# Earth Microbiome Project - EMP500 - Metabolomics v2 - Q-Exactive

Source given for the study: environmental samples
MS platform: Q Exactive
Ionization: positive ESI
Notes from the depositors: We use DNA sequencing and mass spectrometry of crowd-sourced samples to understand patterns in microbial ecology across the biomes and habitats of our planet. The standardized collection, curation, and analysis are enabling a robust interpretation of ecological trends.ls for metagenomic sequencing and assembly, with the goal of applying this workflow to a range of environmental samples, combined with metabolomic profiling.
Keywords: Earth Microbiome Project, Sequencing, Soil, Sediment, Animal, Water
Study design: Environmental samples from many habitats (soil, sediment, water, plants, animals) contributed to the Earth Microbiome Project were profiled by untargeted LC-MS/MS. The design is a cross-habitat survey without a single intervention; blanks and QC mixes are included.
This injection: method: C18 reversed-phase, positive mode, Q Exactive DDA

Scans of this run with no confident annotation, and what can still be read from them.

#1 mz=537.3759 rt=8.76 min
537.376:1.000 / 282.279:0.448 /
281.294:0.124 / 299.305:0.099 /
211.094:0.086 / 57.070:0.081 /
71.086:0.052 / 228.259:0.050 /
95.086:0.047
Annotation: Small ions: 95.086 C7H11+, 71.086 C5H11+, 57.070 C4H9+.

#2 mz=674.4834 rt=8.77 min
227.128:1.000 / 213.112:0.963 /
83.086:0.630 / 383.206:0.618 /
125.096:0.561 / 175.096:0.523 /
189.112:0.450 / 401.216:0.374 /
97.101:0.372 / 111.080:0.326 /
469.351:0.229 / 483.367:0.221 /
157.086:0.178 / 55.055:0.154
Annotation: Tentative composition C36H68NO10+.
Peak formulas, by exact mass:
- m/z 483.367 C28H51O6+
- m/z 469.351 C27H49O6+
- m/z 401.216 C20H33O8+
- m/z 227.128 C12H19O4+
- m/z 213.112 C11H17O4+
- m/z 189.112 C9H17O4+
- m/z 175.096 C8H15O4+
- m/z 157.086 C8H13O3+
- m/z 125.096 C8H13O+
- m/z 111.080 C7H11O+
- m/z 97.101 C7H13+
- m/z 83.086 C6H11+
- m/z 55.055 C4H7+

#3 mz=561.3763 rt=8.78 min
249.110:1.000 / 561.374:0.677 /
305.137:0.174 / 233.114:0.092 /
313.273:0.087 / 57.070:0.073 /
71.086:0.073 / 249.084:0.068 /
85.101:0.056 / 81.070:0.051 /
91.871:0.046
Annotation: Tentative composition C31H54NaO7+.
Peak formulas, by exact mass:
- m/z 561.374 C31H54NaO7+ (precursor)
- m/z 313.273 C19H37O3+
- m/z 305.137 C15H22NaO5+
- m/z 249.110 C12H18NaO4+
- m/z 233.114 C12H18NaO3+
- m/z 85.101 C6H13+
- m/z 81.070 C6H9+
- m/z 71.086 C5H11+
- m/z 57.070 C4H9+

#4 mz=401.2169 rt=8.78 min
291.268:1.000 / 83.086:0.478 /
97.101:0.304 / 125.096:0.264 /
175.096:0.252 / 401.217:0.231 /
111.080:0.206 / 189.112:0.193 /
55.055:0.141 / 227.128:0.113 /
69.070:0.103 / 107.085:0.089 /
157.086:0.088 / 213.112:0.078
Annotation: Tentative composition C20H33O8+.
Peak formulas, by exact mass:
- m/z 401.217 C20H33O8+ (precursor)
- m/z 227.128 C12H19O4+
- m/z 213.112 C11H17O4+
- m/z 189.112 C9H17O4+
- m/z 175.096 C8H15O4+
- m/z 157.086 C8H13O3+
- m/z 125.096 C8H13O+
- m/z 111.080 C7H11O+
- m/z 107.085 C8H11+
- m/z 97.101 C7H13+
- m/z 83.086 C6H11+
- m/z 69.070 C5H9+
- m/z 55.055 C4H7+

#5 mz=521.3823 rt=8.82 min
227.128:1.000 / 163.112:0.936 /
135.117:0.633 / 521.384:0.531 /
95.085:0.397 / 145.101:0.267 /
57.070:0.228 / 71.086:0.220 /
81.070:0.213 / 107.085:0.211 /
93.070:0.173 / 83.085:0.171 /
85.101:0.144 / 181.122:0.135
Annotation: Tentative composition C31H53O6+.
Peak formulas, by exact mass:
- m/z 521.384 C31H53O6+ (precursor)
- m/z 227.128 C12H19O4+
- m/z 181.122 C11H17O2+
- m/z 163.112 C11H15O+
- m/z 145.101 C11H13+
- m/z 135.117 C10H15+
- m/z 107.085 C8H11+
- m/z 95.085 C7H11+
- m/z 93.070 C7H9+
- m/z 85.101 C6H13+
- m/z 83.085 C6H11+
- m/z 81.070 C6H9+
- m/z 71.086 C5H11+
- m/z 57.070 C4H9+

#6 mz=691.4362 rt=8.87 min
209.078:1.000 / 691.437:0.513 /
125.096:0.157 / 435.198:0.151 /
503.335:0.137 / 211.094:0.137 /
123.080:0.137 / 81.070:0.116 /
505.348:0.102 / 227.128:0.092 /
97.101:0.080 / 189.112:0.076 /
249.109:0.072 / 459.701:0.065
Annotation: Small ions: 125.096 C8H13O+, 123.080 C8H11O+, 97.101 C7H13+, 81.070 C6H9+.

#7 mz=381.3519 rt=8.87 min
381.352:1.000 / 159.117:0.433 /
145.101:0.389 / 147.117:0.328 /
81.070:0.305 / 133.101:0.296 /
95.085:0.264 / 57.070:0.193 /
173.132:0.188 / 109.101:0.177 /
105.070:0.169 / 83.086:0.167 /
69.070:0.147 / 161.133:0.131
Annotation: Ion C28H45+, likely [M+H-2H2O]+ of C28H48O2; structure open. Likely class: Steroids and steroid derivatives.
Peak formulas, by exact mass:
- m/z 381.352 C28H45+ (precursor)
- m/z 173.132 C13H17+
- m/z 161.133 C12H17+
- m/z 159.117 C12H15+
- m/z 147.117 C11H15+
- m/z 145.101 C11H13+
- m/z 133.101 C10H13+
- m/z 109.101 C8H13+
- m/z 105.070 C8H9+
- m/z 95.085 C7H11+
- m/z 83.086 C6H11+
- m/z 81.070 C6H9+
- m/z 69.070 C5H9+
- m/z 57.070 C4H9+

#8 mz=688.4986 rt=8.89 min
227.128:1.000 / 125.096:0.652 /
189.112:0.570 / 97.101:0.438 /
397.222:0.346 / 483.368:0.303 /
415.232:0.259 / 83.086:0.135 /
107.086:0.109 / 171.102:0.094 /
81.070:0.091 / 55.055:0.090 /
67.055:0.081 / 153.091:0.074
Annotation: Tentative composition C37H70NO10+.
Peak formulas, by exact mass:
- m/z 483.368 C28H51O6+
- m/z 415.232 C21H35O8+
- m/z 227.128 C12H19O4+
- m/z 189.112 C9H17O4+
- m/z 171.102 C9H15O3+
- m/z 153.091 C9H13O2+
- m/z 125.096 C8H13O+
- m/z 107.086 C8H11+
- m/z 97.101 C7H13+
- m/z 83.086 C6H11+
- m/z 81.070 C6H9+
- m/z 67.055 C5H7+
- m/z 55.055 C4H7+

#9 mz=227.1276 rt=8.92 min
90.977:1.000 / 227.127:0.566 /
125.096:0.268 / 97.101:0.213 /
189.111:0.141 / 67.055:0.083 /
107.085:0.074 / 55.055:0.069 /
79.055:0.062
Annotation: The ion is C12H19O4+.

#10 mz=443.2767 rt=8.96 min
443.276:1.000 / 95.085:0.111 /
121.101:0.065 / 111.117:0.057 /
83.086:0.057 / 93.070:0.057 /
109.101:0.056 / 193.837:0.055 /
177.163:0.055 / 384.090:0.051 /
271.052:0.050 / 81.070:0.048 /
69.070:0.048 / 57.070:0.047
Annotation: Tentative composition C25H40NaO5+. Another ion of the same compound would help confirm this.
Peak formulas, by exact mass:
- m/z 443.276 C25H40NaO5+ (precursor)
- m/z 111.117 C8H15+
- m/z 109.101 C8H13+
- m/z 95.085 C7H11+
- m/z 93.070 C7H9+
- m/z 83.086 C6H11+
- m/z 81.070 C6H9+
- m/z 69.070 C5H9+
- m/z 57.070 C4H9+

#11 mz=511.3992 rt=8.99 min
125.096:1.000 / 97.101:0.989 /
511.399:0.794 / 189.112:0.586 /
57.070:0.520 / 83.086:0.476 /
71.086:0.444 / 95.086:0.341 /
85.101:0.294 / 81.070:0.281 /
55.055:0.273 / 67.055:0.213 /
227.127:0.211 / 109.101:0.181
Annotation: Tentative composition C30H55O6+. Likely class: Glycerolipids.
Peak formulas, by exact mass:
- m/z 511.399 C30H55O6+ (precursor)
- m/z 227.127 C12H19O4+
- m/z 189.112 C9H17O4+
- m/z 125.096 C8H13O+
- m/z 109.101 C8H13+
- m/z 97.101 C7H13+
- m/z 95.086 C7H11+
- m/z 85.101 C6H13+
- m/z 83.086 C6H11+
- m/z 81.070 C6H9+
- m/z 71.086 C5H11+
- m/z 67.055 C5H7+
- m/z 57.070 C4H9+
- m/z 55.055 C4H7+

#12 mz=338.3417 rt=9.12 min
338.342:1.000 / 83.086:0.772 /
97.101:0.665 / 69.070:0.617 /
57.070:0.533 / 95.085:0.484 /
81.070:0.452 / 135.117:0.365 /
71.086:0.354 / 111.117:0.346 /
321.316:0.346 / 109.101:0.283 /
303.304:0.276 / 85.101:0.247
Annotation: Ion C22H44NO+, likely [M+H]+ of C22H43NO; structure open. Likely class: Fatty Acyls.
Peak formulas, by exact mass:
- m/z 338.342 C22H44NO+ (precursor)
- m/z 303.304 C22H39+ (loss of H2O + NH3)
- m/z 135.117 C10H15+
- m/z 111.117 C8H15+
- m/z 109.101 C8H13+
- m/z 97.101 C7H13+
- m/z 95.085 C7H11+
- m/z 85.101 C6H13+
- m/z 83.086 C6H11+
- m/z 81.070 C6H9+
- m/z 71.086 C5H11+
- m/z 69.070 C5H9+
- m/z 57.070 C4H9+

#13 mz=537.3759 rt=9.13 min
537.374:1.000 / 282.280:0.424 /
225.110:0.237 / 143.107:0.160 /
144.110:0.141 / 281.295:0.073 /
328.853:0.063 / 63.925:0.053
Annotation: Small ions: 143.107 C8H15O2+.

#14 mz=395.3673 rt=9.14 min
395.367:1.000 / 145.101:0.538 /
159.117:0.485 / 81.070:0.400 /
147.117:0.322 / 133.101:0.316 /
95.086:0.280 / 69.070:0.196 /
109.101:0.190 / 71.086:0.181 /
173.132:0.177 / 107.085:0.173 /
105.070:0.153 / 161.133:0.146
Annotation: Ion C29H47+, likely [M+H-2H2O]+ of C29H50O2; structure open. Likely class: Steroids and steroid derivatives.
Peak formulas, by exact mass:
- m/z 395.367 C29H47+ (precursor)
- m/z 173.132 C13H17+
- m/z 161.133 C12H17+
- m/z 159.117 C12H15+
- m/z 147.117 C11H15+
- m/z 145.101 C11H13+
- m/z 133.101 C10H13+
- m/z 109.101 C8H13+
- m/z 107.085 C8H11+
- m/z 105.070 C8H9+
- m/z 95.086 C7H11+
- m/z 81.070 C6H9+
- m/z 71.086 C5H11+
- m/z 69.070 C5H9+

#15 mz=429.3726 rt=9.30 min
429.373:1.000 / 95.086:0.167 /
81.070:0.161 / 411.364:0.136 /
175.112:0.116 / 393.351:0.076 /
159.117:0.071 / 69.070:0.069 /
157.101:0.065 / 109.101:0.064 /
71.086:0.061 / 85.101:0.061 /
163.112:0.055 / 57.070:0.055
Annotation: [M+H]+ of C29H48O2; a weak lead is CCC(CCC(C)C1CCC2C3C(=O)C=C4CC(O)CCC4(C)C3CCC12C)C(C)C or something close to it. Likely class: Steroids and steroid derivatives.
Peak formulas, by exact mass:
- m/z 429.373 C29H49O2+ (precursor)
- m/z 393.351 C29H45+ (loss of 2 H2O)
- m/z 175.112 C12H15O+
- m/z 163.112 C11H15O+
- m/z 159.117 C12H15+
- m/z 157.101 C12H13+
- m/z 109.101 C8H13+
- m/z 95.086 C7H11+
- m/z 85.101 C6H13+
- m/z 81.070 C6H9+
- m/z 71.086 C5H11+
- m/z 69.070 C5H9+
- m/z 57.070 C4H9+
Possible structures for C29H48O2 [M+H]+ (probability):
- CCC(CCC(C)C1CCC2C3C(=O)C=C4CC(O)CCC4(C)C3CCC12C)C(C)C: 0.39
- Stigmastane-3,6-dione, CCC(CCC(C)C1CCC2C3CC(=O)C4CC(=O)CCC4(C)C3CCC12C)C(C)C: 0.08
- CCC(CCC(C)C1CCC2C3C(C=O)=C4CC(O)CCC4(C)C3CCC12C)C(C)C: 0.04
- CCC(CCC(C)C1CCC2C3C(=O)C(=O)C4CCCCC4(C)C3CCC12C)C(C)C: 0.03
- not listed: 0.46

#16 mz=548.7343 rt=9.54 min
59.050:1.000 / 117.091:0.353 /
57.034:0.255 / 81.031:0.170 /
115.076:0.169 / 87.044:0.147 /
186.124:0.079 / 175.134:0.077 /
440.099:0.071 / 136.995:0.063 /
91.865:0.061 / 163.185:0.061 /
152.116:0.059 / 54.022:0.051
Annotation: Small ions: 117.091 C6H13O2+, 115.076 C6H11O2+, 87.044 C4H7O2+, 59.050 C3H7O+, 57.034 C3H5O+.

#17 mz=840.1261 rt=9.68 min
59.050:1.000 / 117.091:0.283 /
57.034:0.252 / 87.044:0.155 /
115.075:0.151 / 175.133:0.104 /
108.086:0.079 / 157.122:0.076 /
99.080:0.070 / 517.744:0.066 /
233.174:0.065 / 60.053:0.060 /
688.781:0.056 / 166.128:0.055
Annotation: Small ions: 157.122 C9H17O2+, 117.091 C6H13O2+, 115.075 C6H11O2+, 99.080 C6H11O+, 87.044 C4H7O2+, 57.034 C3H5O+.

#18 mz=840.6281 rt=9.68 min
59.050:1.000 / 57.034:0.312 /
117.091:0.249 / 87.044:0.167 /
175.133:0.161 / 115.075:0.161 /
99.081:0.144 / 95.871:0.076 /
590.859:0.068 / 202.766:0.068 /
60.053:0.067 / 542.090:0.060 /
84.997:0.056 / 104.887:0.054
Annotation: Small ions: 117.091 C6H13O2+, 115.075 C6H11O2+, 99.081 C6H11O+, 87.044 C4H7O2+, 59.050 C3H7O+, 57.034 C3H5O+.

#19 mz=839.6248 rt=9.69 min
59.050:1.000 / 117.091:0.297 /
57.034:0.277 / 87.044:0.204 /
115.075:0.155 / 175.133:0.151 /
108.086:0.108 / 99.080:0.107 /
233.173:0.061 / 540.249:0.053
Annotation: Small ions: 117.091 C6H13O2+, 115.075 C6H11O2+, 99.080 C6H11O+, 87.044 C4H7O2+, 57.034 C3H5O+.

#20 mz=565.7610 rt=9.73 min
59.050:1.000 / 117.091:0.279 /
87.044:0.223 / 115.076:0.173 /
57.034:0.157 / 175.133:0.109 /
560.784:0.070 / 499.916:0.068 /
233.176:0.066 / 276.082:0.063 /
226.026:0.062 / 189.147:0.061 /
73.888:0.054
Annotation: Small ions: 117.091 C6H13O2+, 115.076 C6H11O2+, 87.044 C4H7O2+, 59.050 C3H7O+, 57.034 C3H5O+.

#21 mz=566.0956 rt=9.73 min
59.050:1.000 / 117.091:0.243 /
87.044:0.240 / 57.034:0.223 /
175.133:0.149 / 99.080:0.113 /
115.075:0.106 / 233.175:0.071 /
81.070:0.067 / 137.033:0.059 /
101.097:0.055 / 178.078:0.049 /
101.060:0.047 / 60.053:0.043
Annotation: Small ions: 117.091 C6H13O2+, 115.075 C6H11O2+, 99.080 C6H11O+, 87.044 C4H7O2+, 81.070 C6H9+, 57.034 C3H5O+.

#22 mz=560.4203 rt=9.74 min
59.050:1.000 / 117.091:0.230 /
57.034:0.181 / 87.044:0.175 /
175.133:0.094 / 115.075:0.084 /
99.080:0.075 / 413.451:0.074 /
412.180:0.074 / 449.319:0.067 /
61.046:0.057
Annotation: Small ions: 117.091 C6H13O2+, 115.075 C6H11O2+, 99.080 C6H11O+, 87.044 C4H7O2+, 59.050 C3H7O+, 57.034 C3H5O+.

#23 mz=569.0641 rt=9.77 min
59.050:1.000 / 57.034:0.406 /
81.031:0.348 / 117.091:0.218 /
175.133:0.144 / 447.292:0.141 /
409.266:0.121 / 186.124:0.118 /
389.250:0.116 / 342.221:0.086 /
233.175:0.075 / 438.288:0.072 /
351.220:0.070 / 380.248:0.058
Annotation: Small ions: 117.091 C6H13O2+, 59.050 C3H7O+, 57.034 C3H5O+.

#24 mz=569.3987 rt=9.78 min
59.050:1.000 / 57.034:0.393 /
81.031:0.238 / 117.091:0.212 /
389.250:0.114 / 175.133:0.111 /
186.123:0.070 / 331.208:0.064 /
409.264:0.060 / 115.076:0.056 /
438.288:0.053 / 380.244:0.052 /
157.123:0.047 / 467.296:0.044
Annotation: Small ions: 117.091 C6H13O2+, 115.076 C6H11O2+.

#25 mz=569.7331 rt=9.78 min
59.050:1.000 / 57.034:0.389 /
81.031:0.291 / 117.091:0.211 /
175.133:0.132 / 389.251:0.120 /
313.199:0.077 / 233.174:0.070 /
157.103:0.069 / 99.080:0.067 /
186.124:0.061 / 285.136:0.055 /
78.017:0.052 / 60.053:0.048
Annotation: Small ions: 117.091 C6H13O2+, 99.080 C6H11O+, 59.050 C3H7O+.

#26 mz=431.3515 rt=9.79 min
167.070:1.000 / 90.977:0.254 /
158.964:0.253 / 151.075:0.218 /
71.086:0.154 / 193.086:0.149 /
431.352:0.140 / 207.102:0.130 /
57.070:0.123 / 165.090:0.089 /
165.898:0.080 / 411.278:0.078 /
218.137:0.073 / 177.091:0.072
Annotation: Tentative composition C28H47O3+.
Peak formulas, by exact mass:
- m/z 431.352 C28H47O3+ (precursor)
- m/z 207.102 C12H15O3+
- m/z 193.086 C11H13O3+
- m/z 177.091 C11H13O2+
- m/z 167.070 C9H11O3+
- m/z 165.090 C10H13O2+
- m/z 151.075 C9H11O2+
- m/z 71.086 C5H11+
- m/z 57.070 C4H9+
Possible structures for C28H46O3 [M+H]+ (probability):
- CC(=CCC1=C(O)C(C)=C(C)C(=O)C1=O)CCCC(C)CCCC(C)CCCC(C)C: 0.28
- CC1=C(C)C2=C(CCC(C)(CCCC(C)CCCC(C)CCCC(C)C)O2)C(=O)C1=O: 0.16
- COC1=C(CC=C(C)CCCC(C)CCCC(C)CCCC(C)C)C(=O)C(C)=CC1=O: 0.04
- not listed: 0.52

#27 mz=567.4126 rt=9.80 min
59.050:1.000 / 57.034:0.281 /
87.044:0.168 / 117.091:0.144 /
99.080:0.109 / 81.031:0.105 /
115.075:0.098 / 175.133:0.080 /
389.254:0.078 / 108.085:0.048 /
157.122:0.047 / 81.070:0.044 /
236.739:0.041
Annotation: Small ions: 117.091 C6H13O2+, 115.075 C6H11O2+, 99.080 C6H11O+, 87.044 C4H7O2+, 59.050 C3H7O+, 57.034 C3H5O+.

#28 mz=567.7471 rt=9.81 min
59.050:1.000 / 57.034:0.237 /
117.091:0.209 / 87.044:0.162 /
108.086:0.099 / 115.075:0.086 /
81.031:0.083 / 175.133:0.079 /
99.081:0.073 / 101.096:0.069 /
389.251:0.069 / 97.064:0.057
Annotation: Small ions: 117.091 C6H13O2+, 115.075 C6H11O2+, 101.096 C6H13O+, 99.081 C6H11O+, 87.044 C4H7O2+, 59.050 C3H7O+, 57.034 C3H5O+.

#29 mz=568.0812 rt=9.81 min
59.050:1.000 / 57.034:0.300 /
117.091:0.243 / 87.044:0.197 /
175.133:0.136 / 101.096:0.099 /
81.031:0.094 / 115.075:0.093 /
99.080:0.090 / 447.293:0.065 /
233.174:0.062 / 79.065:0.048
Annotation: Small ions: 117.091 C6H13O2+, 115.075 C6H11O2+, 101.096 C6H13O+, 99.080 C6H11O+, 87.044 C4H7O2+, 59.050 C3H7O+, 57.034 C3H5O+. Ranked ion formulas (unconfirmed): C16H26NO19S+, score 0.10.
